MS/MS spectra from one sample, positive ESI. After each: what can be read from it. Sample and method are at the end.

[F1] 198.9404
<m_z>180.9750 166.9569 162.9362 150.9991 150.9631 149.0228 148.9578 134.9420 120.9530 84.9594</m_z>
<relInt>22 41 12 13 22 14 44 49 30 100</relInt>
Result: Reads as inorganic or metal-containing ion. RT = 185 s

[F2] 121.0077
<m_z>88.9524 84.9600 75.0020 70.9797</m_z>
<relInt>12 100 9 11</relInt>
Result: Reads as inorganic or metal-containing ion. RT = 185 s

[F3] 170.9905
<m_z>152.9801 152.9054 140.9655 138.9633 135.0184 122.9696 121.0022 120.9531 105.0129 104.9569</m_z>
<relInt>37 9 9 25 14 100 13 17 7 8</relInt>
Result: Reads as inorganic or metal-containing ion. RT = 184 s

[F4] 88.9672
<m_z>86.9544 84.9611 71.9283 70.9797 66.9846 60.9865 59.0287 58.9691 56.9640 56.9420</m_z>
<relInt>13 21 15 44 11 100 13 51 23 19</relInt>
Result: Reads as inorganic or metal-containing ion. RT = 183 s

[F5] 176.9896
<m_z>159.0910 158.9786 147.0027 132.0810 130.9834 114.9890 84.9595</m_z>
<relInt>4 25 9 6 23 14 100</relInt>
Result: Reads as inorganic or metal-containing ion. RT = 186 s

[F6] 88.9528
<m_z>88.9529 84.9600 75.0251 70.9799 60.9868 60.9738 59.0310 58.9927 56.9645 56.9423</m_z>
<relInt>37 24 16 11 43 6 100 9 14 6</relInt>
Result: Reads as inorganic or metal-containing ion. RT = 186 s

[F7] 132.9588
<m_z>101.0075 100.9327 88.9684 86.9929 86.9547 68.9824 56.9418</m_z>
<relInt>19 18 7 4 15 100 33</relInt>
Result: Reads as inorganic or metal-containing ion. RT = 183 s

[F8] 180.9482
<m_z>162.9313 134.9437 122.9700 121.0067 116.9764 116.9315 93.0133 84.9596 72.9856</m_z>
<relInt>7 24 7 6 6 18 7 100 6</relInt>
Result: Reads as inorganic or metal-containing ion. RT = 183 s

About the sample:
Instrument: 6545 Q-TOF LC/MS
Study design: Bronchoalveolar lavage fluid from mice with or without induced acute respiratory distress syndrome was analysed by untargeted metabolomics. ARDS mice were treated with engineered extracellular vesicles carrying IL-10 or IL-4, and compared with sham-treated and LPS-only mice and with healthy controls.
Run type: blank
Data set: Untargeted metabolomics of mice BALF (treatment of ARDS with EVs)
